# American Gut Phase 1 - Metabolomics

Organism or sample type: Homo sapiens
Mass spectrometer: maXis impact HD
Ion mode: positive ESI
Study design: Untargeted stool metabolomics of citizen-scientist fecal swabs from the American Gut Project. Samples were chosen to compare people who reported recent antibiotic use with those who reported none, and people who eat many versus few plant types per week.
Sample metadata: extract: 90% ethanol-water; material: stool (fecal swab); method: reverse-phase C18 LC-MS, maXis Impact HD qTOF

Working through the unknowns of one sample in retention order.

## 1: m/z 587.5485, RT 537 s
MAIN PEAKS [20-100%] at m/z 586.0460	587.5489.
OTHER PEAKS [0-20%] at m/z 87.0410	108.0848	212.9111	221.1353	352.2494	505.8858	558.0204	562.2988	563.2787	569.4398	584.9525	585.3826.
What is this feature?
Best ion formula, uncertain: C36H72N2NaO2+. Another ion of the same compound would help confirm this.

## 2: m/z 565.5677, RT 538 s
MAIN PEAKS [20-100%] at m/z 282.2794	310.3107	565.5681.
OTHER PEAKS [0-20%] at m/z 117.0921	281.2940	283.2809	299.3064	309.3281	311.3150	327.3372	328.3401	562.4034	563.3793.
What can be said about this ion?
[M+H]+ of C36H72N2O2; probably N-[2-(hexadecanoylamino)ethyl]octadecanamide, CCCCCCCCCCCCCCCCCC(=O)NCCNC(=O)CCCCCCCCCCCCCCC or a near isomer.
Candidates for C36H72N2O2 [M+H]+, with the chance of each: N-[2-(hexadecanoylamino)ethyl]octadecanamide, CCCCCCCCCCCCCCCCCC(=O)NCCNC(=O)CCCCCCCCCCCCCCC (73%); none of these (27%)
Fragment ions: 565.5681 C36H73N2O2+ precursor; 327.3372 C20H43N2O+; 310.3107 C20H40NO+; 299.3064 C18H39N2O+; 282.2794 C18H36NO+; 281.2940 C18H37N2+

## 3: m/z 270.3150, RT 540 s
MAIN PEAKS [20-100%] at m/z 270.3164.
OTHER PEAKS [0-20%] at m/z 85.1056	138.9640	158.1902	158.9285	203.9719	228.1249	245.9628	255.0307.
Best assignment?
The ion is C18H40N+.

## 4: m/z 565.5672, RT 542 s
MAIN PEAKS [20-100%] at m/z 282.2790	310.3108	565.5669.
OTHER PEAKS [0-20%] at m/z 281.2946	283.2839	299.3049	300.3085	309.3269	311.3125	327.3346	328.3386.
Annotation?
[M+H]+ of C36H72N2O2; probably N-[2-(hexadecanoylamino)ethyl]octadecanamide, CCCCCCCCCCCCCCCCCC(=O)NCCNC(=O)CCCCCCCCCCCCCCC or a near isomer. Likely class: Fatty Acyls.
Candidates for C36H72N2O2 [M+H]+, with the chance of each: N-[2-(hexadecanoylamino)ethyl]octadecanamide, CCCCCCCCCCCCCCCCCC(=O)NCCNC(=O)CCCCCCCCCCCCCCC (73%); none of these (27%)
Fragment ions: 565.5669 C36H73N2O2+ precursor; 327.3346 C20H43N2O+; 310.3108 C20H40NO+; 309.3269 C20H41N2+; 299.3049 C18H39N2O+; 282.2790 C18H36NO+; 281.2946 C18H37N2+

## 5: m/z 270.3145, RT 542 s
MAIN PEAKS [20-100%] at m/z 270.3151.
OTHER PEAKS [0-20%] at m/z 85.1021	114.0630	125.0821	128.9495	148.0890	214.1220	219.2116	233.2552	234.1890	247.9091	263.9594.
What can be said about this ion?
Best ion formula, uncertain: C18H40N+. A better scan would help confirm this.

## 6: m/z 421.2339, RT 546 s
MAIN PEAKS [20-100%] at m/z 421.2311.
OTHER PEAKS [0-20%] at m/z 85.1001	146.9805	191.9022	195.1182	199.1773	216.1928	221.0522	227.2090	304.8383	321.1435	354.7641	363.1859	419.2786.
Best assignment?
[M+Na]+ of C18H39O7P, probably Tri(butoxyethyl)phosphate, CCCCOCCOP(=O)(OCCOCCCC)OCCOCCCC.

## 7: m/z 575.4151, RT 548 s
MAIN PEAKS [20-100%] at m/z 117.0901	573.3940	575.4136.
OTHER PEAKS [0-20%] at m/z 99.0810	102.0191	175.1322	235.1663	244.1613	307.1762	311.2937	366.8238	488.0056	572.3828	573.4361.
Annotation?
Small ions: 102.0191 C3H4NO3+, 99.0810 C6H11O+. No confident formula. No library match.

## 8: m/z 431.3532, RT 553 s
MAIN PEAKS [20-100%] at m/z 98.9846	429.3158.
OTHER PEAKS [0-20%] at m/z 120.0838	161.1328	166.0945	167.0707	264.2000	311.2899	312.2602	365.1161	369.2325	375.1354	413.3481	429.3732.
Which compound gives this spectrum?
Best ion formula, uncertain: C28H47O3+. A better scan would help confirm this. Much of the strong signal is not assigned to this ion.

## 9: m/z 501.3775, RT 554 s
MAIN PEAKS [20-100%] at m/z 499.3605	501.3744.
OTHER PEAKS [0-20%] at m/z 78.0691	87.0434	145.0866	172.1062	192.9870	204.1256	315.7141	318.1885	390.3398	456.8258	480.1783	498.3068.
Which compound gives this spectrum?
Small ions: 145.0866 C7H13O3+, 87.0434 C4H7O2+. No confident formula. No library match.

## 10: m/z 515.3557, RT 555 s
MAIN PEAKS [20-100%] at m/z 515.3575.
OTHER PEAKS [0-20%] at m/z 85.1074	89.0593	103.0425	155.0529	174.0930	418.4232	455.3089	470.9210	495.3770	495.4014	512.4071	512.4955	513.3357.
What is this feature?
Small ions: 89.0593 C4H9O2+. No confident formula. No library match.

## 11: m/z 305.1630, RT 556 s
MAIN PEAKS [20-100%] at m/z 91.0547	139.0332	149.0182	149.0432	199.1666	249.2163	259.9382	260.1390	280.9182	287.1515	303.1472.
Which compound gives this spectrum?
Losses from the precursor: H2O to 287.1515. Small ions: 91.0547 C7H7+. No confident formula. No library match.

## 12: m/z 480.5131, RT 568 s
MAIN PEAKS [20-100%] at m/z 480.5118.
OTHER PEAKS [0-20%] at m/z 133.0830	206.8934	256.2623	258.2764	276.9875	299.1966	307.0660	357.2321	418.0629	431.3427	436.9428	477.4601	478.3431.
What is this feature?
Best ion formula, uncertain: C32H66NO+. A better scan would help confirm this.

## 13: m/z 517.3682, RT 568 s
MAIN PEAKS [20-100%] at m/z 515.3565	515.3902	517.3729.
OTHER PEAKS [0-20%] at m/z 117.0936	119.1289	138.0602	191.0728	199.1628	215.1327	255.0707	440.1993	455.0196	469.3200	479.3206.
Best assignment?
Small ions: 119.1289 C4H15N4+. No confident formula. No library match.

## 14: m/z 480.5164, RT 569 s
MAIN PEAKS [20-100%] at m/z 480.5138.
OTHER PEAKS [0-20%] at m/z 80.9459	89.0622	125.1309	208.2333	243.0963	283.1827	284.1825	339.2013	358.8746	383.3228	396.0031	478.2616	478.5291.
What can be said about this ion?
Best ion formula, uncertain: C32H66NO+. A better scan would help confirm this.

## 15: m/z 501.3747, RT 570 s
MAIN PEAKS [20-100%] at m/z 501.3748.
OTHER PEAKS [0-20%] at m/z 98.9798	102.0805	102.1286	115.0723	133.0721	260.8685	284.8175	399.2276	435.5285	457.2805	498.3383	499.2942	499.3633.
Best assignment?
No confident formula. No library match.

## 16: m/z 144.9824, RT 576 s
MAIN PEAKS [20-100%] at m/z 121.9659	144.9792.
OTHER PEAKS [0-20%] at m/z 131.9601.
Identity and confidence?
Best ion formula, uncertain: C5H2N2NaS+. Much of the strong signal is not assigned to this ion.

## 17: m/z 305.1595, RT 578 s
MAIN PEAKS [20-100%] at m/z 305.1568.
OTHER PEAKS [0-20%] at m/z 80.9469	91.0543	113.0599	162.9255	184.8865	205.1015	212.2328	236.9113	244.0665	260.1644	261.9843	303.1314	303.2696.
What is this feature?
Small ions: 113.0599 C6H9O2+, 91.0543 C7H7+. No confident formula. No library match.

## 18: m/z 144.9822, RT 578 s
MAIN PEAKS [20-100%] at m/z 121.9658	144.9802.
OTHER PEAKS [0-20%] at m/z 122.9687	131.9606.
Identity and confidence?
Likely inorganic or metal-containing ion.

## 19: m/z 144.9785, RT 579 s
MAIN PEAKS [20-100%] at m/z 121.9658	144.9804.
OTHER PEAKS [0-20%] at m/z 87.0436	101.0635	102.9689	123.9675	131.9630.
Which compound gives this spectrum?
Likely inorganic or metal-containing ion.

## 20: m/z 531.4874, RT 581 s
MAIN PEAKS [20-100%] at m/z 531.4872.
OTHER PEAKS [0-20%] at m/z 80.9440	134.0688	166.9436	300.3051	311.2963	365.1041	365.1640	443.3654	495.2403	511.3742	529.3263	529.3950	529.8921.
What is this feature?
Best ion formula, uncertain: C32H64N2NaO2+. Another ion of the same compound would help confirm this.

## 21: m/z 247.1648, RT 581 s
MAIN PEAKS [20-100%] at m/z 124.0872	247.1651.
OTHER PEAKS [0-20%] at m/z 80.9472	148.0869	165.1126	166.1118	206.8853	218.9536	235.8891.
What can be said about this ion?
Best ion formula, uncertain: C12H19N6+.
Fragment ions: 247.1651 C12H19N6+ precursor; 165.1126 C8H13N4+; 148.0869 C8H10N3+; 124.0872 C6H10N3+

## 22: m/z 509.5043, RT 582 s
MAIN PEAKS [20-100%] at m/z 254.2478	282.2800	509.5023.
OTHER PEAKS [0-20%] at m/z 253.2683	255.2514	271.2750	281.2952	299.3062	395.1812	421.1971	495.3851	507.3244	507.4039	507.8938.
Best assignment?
Best ion formula, uncertain: C32H65N2O2+. A better scan would help confirm this.

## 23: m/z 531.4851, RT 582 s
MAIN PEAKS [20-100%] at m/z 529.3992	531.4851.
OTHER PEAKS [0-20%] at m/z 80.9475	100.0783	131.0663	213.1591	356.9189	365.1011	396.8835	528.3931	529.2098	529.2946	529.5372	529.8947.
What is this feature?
Best ion formula, uncertain: C32H64N2NaO2+. Another ion of the same compound would help confirm this.

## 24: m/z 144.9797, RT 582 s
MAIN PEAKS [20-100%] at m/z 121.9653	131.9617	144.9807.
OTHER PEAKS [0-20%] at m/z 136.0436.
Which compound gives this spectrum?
Likely inorganic or metal-containing ion. A better scan would help confirm this.

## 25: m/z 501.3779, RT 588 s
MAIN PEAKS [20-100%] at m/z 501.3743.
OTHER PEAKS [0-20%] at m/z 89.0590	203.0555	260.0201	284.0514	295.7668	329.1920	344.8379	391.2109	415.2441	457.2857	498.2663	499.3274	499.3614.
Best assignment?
Small ions: 89.0590 C4H9O2+. No confident formula. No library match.

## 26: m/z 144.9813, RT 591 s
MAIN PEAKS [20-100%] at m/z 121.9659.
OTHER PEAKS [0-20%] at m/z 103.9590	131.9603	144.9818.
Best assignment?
Likely inorganic or metal-containing ion.

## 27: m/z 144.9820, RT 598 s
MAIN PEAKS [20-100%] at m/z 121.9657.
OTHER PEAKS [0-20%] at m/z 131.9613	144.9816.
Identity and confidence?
Likely inorganic or metal-containing ion.

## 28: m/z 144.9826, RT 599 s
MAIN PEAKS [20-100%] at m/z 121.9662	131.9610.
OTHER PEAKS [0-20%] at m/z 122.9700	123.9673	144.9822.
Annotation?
Likely inorganic or metal-containing ion.

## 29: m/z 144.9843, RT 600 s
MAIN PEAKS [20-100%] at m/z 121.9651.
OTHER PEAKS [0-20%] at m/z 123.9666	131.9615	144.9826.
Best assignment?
Likely inorganic or metal-containing ion.
